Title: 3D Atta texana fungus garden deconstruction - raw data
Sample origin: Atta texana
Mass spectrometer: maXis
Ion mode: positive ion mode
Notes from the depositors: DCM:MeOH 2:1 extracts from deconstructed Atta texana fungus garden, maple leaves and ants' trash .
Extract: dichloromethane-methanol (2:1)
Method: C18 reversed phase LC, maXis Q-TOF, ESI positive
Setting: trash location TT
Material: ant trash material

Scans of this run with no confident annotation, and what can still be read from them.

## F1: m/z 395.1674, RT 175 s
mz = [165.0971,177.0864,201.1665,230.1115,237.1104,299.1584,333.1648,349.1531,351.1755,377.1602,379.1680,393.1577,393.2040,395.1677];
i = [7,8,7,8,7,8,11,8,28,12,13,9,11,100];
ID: Ion formula probably C18H28NaO8+.

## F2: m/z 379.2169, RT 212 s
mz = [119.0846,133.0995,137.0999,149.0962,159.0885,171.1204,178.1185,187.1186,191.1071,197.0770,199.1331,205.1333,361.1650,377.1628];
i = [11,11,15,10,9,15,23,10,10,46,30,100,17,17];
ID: By mass alone: 149.0962 C10H13O+, 119.0846 C9H11+.

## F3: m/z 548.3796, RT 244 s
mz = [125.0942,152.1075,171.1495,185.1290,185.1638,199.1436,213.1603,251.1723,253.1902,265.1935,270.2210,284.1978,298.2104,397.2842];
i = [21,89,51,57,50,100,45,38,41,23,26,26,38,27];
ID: By mass alone: 171.1495 C9H19N2O+, 152.1075 C9H14NO+.

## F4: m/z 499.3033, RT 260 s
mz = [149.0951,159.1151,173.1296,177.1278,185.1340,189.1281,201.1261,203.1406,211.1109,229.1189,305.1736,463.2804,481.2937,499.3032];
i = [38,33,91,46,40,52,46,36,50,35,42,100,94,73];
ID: Ion formula probably C30H43O6+. This scan alone may not settle the call.

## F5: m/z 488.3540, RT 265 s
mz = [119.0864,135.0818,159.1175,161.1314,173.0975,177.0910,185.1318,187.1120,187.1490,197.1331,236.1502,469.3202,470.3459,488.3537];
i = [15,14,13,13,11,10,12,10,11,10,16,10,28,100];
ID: By mass alone: 159.1175 C12H15+.

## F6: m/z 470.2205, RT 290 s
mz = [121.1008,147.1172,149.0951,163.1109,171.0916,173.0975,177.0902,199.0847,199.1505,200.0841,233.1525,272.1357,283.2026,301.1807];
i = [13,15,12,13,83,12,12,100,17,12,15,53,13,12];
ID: Ion formula probably C27H28N5O3+. This scan alone may not settle the call.
Structure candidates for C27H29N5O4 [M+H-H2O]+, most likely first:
21% CC(C)CC1NC(=O)C(CC2(O)c3ccccc3N3C(=O)C(C)NC32)n2c1nc1ccccc1c2=O
79% other
Peaks:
m/z 121.1008 C9H13+
m/z 147.1172 C11H15+
m/z 149.0951 C10H13O+
m/z 163.1109 C11H15O+
m/z 171.0916 C11H11N2+
m/z 177.0902 C11H13O2+
m/z 199.0847 C10H9N5+•
m/z 200.0841 C13H12O2+•
m/z 233.1525 C15H21O2+

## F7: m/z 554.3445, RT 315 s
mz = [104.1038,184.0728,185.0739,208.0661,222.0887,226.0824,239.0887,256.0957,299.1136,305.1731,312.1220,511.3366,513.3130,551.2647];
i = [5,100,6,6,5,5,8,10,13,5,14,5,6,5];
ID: Ion formula probably C26H53NO9P+.
Structure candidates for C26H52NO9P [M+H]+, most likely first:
29% CC(=O)OC(COCCCCCCCCCCCCCCCC(=O)O)COP(=O)([O-])OCC[N+](C)(C)C
71% other
Peaks:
m/z 184.0728 C5H15NO4P+
m/z 222.0887 C8H17NO4P+
m/z 256.0957 C15H14NO3+
m/z 312.1220 C11H23NO7P+
m/z 511.3366 C25H52O8P+ (loss of HNCO)

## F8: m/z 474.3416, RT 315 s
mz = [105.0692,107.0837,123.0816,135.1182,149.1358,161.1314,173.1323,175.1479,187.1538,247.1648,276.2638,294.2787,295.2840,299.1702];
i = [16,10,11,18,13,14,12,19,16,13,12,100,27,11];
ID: Ion formula probably C25H48NO7+.
Peaks:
m/z 105.0692 C8H9+
m/z 161.1314 C12H17+
m/z 173.1323 C13H17+
m/z 175.1479 C13H19+
m/z 294.2787 C19H36NO+

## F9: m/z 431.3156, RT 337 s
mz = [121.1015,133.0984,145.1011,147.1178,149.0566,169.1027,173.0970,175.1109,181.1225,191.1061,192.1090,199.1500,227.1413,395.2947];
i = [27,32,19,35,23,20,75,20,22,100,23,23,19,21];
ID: Ion formula probably C27H43O4+.

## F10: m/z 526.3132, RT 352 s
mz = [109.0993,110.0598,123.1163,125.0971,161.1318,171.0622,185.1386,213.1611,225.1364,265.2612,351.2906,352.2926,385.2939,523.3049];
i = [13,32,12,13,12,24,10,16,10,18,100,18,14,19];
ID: Precursor loses C2H8NO4P to 385.2939. By mass alone: 161.1318 C12H17+, 123.1163 C9H15+.

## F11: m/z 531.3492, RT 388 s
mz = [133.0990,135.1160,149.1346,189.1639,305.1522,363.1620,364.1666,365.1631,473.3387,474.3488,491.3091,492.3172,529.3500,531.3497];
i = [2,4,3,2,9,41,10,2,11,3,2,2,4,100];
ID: C26H52NaO9+; most likely C26H52O9 as [M+Na]+. No structure assigned. This scan alone may not settle the call.
Peaks:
m/z 135.1160 C10H15+
m/z 189.1639 C14H21+
m/z 363.1620 C14H28NaO9+
m/z 531.3497 C26H52NaO9+ (precursor)

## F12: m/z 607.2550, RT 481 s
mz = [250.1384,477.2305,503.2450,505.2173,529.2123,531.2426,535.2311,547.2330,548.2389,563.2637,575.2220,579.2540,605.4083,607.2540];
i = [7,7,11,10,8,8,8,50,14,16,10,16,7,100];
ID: Ion formula probably C35H35N4O6+.
Peaks:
m/z 250.1384 C9H20N3O5+
m/z 529.2123 C34H29N2O4+ (loss of CH6N2O2)
m/z 535.2311 C32H31N4O4+ (loss of C3H4O2)
m/z 547.2330 C33H31N4O4+ (loss of C2H4O2)
m/z 563.2637 C34H35N4O4+ (loss of CO2)
m/z 607.2540 C35H35N4O6+ (precursor)

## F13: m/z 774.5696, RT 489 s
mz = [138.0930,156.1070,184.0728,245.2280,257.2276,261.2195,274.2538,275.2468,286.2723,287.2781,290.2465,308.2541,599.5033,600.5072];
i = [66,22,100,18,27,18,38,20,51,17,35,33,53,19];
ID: Unknown.

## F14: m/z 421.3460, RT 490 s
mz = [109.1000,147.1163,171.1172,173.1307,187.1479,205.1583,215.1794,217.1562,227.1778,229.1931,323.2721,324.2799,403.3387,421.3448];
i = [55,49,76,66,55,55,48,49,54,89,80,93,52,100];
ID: Ion formula probably C30H45O+.
Peaks:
m/z 147.1163 C11H15+
m/z 171.1172 C13H15+
m/z 187.1479 C14H19+
m/z 205.1583 C14H21O+
m/z 215.1794 C16H23+
m/z 323.2721 C24H35+ (loss of C6H10O)
m/z 324.2799 C24H36+•
m/z 421.3448 C30H45O+ (precursor)

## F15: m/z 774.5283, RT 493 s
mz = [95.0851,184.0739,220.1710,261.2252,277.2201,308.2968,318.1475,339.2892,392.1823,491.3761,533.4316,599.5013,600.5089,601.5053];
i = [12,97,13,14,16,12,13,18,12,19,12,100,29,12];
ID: C41H77NO10P+; most likely C41H76NO10P as [M+H]+. No structure assigned.
Peaks:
m/z 95.0851 C7H11+
m/z 184.0739 C5H15NO4P+
m/z 339.2892 C21H39O3+
m/z 392.1823 C17H31NO7P+
m/z 533.4316 C30H62O5P+
m/z 599.5013 C39H67O4+
m/z 600.5089 C35H71NO4P+

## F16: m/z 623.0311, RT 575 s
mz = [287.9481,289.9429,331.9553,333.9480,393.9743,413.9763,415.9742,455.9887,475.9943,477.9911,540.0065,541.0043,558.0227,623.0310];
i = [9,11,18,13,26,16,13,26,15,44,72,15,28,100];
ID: No confident match or formula.

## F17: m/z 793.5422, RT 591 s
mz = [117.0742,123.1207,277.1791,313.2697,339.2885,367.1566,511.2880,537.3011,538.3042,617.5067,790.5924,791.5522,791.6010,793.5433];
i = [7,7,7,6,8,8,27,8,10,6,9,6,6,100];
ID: Ion formula probably C43H78NaO11+.
Peaks:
m/z 277.1791 C17H25O3+
m/z 367.1566 C13H28NaO10+
m/z 537.3011 C27H46NaO9+
m/z 793.5433 C43H78NaO11+ (precursor)

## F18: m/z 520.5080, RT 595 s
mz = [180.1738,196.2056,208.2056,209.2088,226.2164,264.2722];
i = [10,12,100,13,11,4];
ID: A weak lead: Cer 34:1;O2, C34H67NO3, [M+H-H2O]+. This ion alone may not settle the call.
Peaks:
m/z 180.1738 C12H22N+
m/z 196.2056 C13H26N+
m/z 208.2056 C14H26N+
m/z 226.2164 C14H28NO+

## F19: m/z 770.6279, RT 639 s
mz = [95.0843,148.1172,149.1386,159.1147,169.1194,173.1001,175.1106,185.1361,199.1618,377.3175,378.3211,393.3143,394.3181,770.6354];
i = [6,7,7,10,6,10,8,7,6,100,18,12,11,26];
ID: Ion formula probably C48H84NO6+.

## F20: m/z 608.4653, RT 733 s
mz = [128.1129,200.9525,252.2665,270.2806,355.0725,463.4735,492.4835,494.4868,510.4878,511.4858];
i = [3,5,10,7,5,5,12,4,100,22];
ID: Ion formula probably C32H67NO7P+.
Peaks:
m/z 510.4878 C32H64NO3+ (loss of H3PO4)
